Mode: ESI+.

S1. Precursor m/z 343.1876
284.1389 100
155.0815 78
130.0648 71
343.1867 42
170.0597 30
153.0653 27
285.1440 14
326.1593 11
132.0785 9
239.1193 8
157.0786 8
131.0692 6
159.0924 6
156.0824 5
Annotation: [M+H]+ of C17H22N6O2; a weak lead is NC(N)=NCCCC1NC(=O)C(Cc2c[nH]c3ccccc23)NC1=O or something close to it. Likely class: Indoles and derivatives. Confidence 0.54. Retention time: 59 s.
Structure candidates for C17H22N6O2 [M+H]+, most likely first: 54% NC(N)=NCCCC1NC(=O)C(Cc2c[nH]c3ccccc23)NC1=O; 46% something else
Assigned peaks: 343.1867 C17H23N6O2+ precursor; 326.1593 C17H20N5O2+ (loss of NH3); 284.1389 C16H18N3O2+ (loss of CH5N3); 170.0597 C11H8NO+; 155.0815 C7H11N2O2+; 153.0653 C7H9N2O2+; 130.0648 C9H8N+

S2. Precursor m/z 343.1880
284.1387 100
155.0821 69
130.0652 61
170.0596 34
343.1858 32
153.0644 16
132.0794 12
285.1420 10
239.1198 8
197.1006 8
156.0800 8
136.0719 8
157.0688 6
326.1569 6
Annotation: [M+H]+ of C17H22N6O2; a weak lead is NC(N)=NCCCC1NC(=O)C(Cc2c[nH]c3ccccc23)NC1=O or something close to it. Likely class: Indoles and derivatives. Confidence 0.53. Retention time: 54 s.
Structure candidates for C17H22N6O2 [M+H]+, most likely first: 53% NC(N)=NCCCC1NC(=O)C(Cc2c[nH]c3ccccc23)NC1=O; 47% something else
Assigned peaks: 343.1858 C17H23N6O2+ precursor; 284.1387 C16H18N3O2+ (loss of CH5N3); 170.0596 C11H8NO+; 156.0800 C11H10N+; 153.0644 C7H9N2O2+; 132.0794 C9H10N+; 130.0652 C9H8N+

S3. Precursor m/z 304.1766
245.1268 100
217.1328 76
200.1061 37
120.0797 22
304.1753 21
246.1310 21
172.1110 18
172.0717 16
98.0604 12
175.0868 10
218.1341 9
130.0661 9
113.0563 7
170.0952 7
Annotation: Likely N=C(N)NCCCC1NC(=O)C(Cc2ccccc2)NC1=O or a close isomer (C15H21N5O2, [M+H]+). Likely class: Carboxylic acids and derivatives. Confidence 0.77. Retention time: 44 s.
Structure candidates for C15H21N5O2 [M+H]+, most likely first: 77% N=C(N)NCCCC1NC(=O)C(Cc2ccccc2)NC1=O; 23% something else
Assigned peaks: 304.1753 C15H22N5O2+ precursor; 245.1268 C14H17N2O2+ (loss of CH5N3); 217.1328 C13H17N2O+ (loss of C2H5N3O); 200.1061 C13H14NO+; 175.0868 C10H11N2O+; 172.1110 C12H14N+; 170.0952 C12H12N+; 120.0797 C8H10N+; 98.0604 C5H8NO+

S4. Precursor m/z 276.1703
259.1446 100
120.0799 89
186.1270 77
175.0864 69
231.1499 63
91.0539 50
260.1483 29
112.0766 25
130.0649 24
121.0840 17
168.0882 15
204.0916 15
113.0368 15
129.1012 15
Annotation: Ion formula C15H22N3O2+; adduct and structure open. Likely class: Carboxylic acids and derivatives. Confidence 1.00. Retention time: 36 s.
Structure candidates for C15H21N3O2 [M+H]+, most likely first: 17% 3-(4-aminobutyl)-6-benzylpiperazine-2,5-dione, NCCCCC1NC(=O)C(Cc2ccccc2)NC1=O; 3% CC(C)(N)CC1NC(=O)C(Cc2ccccc2)NC1=O (in silico); 80% something else
Assigned peaks: 186.1270 C13H16N+ (loss of C2H6N2O2); 175.0864 C10H11N2O+; 168.0882 C8H12N2O2+•; 130.0649 C9H8N+; 129.1012 C6H13N2O+; 120.0799 C8H10N+; 91.0539 C7H7+

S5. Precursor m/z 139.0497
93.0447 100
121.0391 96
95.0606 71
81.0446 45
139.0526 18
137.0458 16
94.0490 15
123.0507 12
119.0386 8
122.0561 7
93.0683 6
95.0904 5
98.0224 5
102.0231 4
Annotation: [M+H]+ of C6H6N2O2, probably Urocanic acid, O=C(O)C=Cc1cnc[nH]1. Likely class: Azoles. Confidence 0.76. Retention time: 19 s.
Structure candidates for C6H6N2O2 [M+H]+, most likely first: 76% Urocanic acid, O=C(O)C=Cc1cnc[nH]1; 6% 2-(1H-pyrimidin-6-ylidene)acetic acid, O=C(O)C=C1C=CN=CN1; 18% something else
Assigned peaks: 121.0391 C6H5N2O+ (loss of H2O); 98.0224 C4H4NO2+ (loss of C2H3N); 95.0606 C5H7N2+ (loss of CO2); 93.0447 C5H5N2+ (loss of CH2O2); 81.0446 C4H5N2+ (loss of C2H2O2)

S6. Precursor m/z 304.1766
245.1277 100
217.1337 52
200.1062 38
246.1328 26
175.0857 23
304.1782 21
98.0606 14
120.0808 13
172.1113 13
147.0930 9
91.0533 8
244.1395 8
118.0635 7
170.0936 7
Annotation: Likely N=C(N)NCCCC1NC(=O)C(Cc2ccccc2)NC1=O or a close isomer (C15H21N5O2, [M+H]+). Likely class: Carboxylic acids and derivatives. Confidence 0.77. Retention time: 51 s.
Structure candidates for C15H21N5O2 [M+H]+, most likely first: 77% N=C(N)NCCCC1NC(=O)C(Cc2ccccc2)NC1=O; 23% something else
Assigned peaks: 245.1277 C14H17N2O2+ (loss of CH5N3); 217.1337 C13H17N2O+ (loss of C2H5N3O); 200.1062 C13H14NO+; 175.0857 C10H11N2O+; 172.1113 C12H14N+; 120.0808 C8H10N+; 98.0606 C5H8NO+; 91.0533 C7H7+

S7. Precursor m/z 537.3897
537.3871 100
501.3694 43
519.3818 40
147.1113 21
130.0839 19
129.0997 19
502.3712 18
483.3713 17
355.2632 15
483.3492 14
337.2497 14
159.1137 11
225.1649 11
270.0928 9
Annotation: Ion formula C30H53N2O6+; adduct and structure open. Retention time: 235 s.

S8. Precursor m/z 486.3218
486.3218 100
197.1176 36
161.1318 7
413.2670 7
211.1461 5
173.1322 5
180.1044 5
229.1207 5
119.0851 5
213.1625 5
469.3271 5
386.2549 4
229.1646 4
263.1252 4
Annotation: Ion formula C29H44NO5+; adduct and structure open. A better scan would help confirm this. Retention time: 257 s.

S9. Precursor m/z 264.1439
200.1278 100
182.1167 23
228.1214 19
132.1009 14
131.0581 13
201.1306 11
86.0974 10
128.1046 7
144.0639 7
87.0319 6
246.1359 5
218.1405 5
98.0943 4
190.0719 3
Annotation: Ion formula probably C11H22NO6+. A better scan would help confirm this. Confidence 0.89. Retention time: 24 s.
Assigned peaks: 228.1214 C11H18NO4+ (loss of 2 H2O); 200.1278 C10H18NO3+ (loss of CH2O2 + H2O); 182.1167 C10H16NO2+ (loss of CH6O4); 132.1009 C6H14NO2+

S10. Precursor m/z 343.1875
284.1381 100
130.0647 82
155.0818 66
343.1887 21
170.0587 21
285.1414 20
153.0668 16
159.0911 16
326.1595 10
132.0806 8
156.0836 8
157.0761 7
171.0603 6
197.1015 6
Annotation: [M+H]+ of C17H22N6O2; a weak lead is NC(N)=NCCCC1NC(=O)C(Cc2c[nH]c3ccccc23)NC1=O or something close to it. Likely class: Indoles and derivatives. Confidence 0.53. Retention time: 55 s.
Structure candidates for C17H22N6O2 [M+H]+, most likely first: 53% NC(N)=NCCCC1NC(=O)C(Cc2c[nH]c3ccccc23)NC1=O; 47% something else
Assigned peaks: 343.1887 C17H23N6O2+ precursor; 326.1595 C17H20N5O2+ (loss of NH3); 284.1381 C16H18N3O2+ (loss of CH5N3); 197.1015 C8H13N4O2+; 170.0587 C11H8NO+; 159.0911 C10H11N2+; 157.0761 C10H9N2+; 155.0818 C7H11N2O2+; 132.0806 C9H10N+; 130.0647 C9H8N+

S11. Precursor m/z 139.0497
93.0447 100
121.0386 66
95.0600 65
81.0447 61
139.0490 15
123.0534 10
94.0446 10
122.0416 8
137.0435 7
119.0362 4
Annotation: [M+H]+ of C6H6N2O2, probably Urocanic acid, O=C(O)C=Cc1cnc[nH]1. Likely class: Azoles. Confidence 0.79. Retention time: 17 s.
Structure candidates for C6H6N2O2 [M+H]+, most likely first: 79% Urocanic acid, O=C(O)C=Cc1cnc[nH]1; 6% 2-(1H-pyrimidin-6-ylidene)acetic acid, O=C(O)C=C1C=CN=CN1; 15% something else
Assigned peaks: 121.0386 C6H5N2O+ (loss of H2O); 95.0600 C5H7N2+ (loss of CO2); 93.0447 C5H5N2+ (loss of CH2O2); 81.0447 C4H5N2+ (loss of C2H2O2)

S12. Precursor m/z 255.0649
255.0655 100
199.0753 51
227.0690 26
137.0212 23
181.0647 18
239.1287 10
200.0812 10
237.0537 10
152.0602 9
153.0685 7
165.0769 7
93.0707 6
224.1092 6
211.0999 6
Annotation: Ion C15H11O4+, likely [M+H]+ of C15H10O4; structure open. Confidence 0.71. Retention time: 236 s.
Structure candidates for C15H10O4 [M+H]+, most likely first: 28% Daidzein, O=c1c(-c2ccc(O)cc2)coc2cc(O)ccc12; 8% Hispidol, O=C1C(=Cc2ccc(O)cc2)Oc2cc(O)ccc21; 4% 8,4'-Dihydroxyisoflavone, O=c1c(-c2ccc(O)cc2)coc2c(O)cccc12; 60% something else
Assigned peaks: 255.0655 C15H11O4+ precursor; 237.0537 C15H9O3+ (loss of H2O); 227.0690 C14H11O3+ (loss of CO); 199.0753 C13H11O2+ (loss of C2O2); 181.0647 C13H9O+ (loss of C2H2O3); 153.0685 C12H9+

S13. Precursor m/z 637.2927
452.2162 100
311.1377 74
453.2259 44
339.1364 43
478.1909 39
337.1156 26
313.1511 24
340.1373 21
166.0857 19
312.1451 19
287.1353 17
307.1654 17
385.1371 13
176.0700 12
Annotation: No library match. Formula: undetermined. Retention time: 207 s.

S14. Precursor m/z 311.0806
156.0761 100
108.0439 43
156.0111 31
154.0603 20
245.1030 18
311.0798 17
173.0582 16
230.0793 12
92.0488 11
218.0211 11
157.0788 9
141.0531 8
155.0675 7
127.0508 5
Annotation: [M+H]+ of C12H14N4O4S, probably Sulfadimethoxine, COc1cc(NS(=O)(=O)c2ccc(N)cc2)nc(OC)n1. Likely class: Benzene and substituted derivatives. Confidence 0.79. Retention time: 229 s.
Structure candidates for C12H14N4O4S [M+H]+, most likely first: 79% Sulfadimethoxine, COc1cc(NS(=O)(=O)c2ccc(N)cc2)nc(OC)n1; 9% sulphamoprine, COc1cc(OC)nc(NS(=O)(=O)c2ccc(N)cc2)n1; 5% Sulfadoxine, COc1ncnc(NS(=O)(=O)c2ccc(N)cc2)c1OC; 7% something else
Assigned peaks: 311.0798 C12H15N4O4S+ precursor; 245.1030 C12H13N4O2+ (loss of H2O2S); 230.0793 C11H10N4O2+•; 156.0761 C6H10N3O2+ (piece *Nc1cc(OC)nc(OC)n1); 156.0111 C6H6NO2S+ (piece *S(=O)(=O)c1ccc(N)cc1); 154.0603 C6H8N3O2+ (piece *Nc1cc(OC)nc(OC)n1); 108.0439 C6H6NO+; 92.0488 C6H6N+ (piece *c1ccc(N)cc1)

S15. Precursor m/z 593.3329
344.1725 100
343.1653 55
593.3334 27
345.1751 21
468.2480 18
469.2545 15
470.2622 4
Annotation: Ion C33H45N4O6+, likely [M+H]+ of C33H44N4O6; structure open. Likely class: Tetrapyrroles and derivatives. Confidence 0.74. Retention time: 249 s.
Structure candidates for C33H44N4O6 [M+H]+, most likely first: 16% CCC1=C(C)C(Cc2[nH]c(C=C3N=C(CC4NC(=O)C(C)C4CC)C(C)=C3CCC(=O)O)c(CCC(=O)O)c2C)NC1=O (in silico); 84% something else
Assigned peaks: 593.3334 C33H45N4O6+ precursor; 468.2480 C26H34N3O5+; 344.1725 C19H24N2O4+•; 343.1653 C19H23N2O4+

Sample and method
Species: Mus musculus
MS platform: impact
Sample metadata: material: caecum tissue; method: C18 RP-UHPLC, Bruker Maxis Impact, positive ESI; extract: methanol-water (1:1); health: healthy
Project: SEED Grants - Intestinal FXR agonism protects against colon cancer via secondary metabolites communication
Keywords: SEED Grants, Mouse, GNPS, Metabolomics
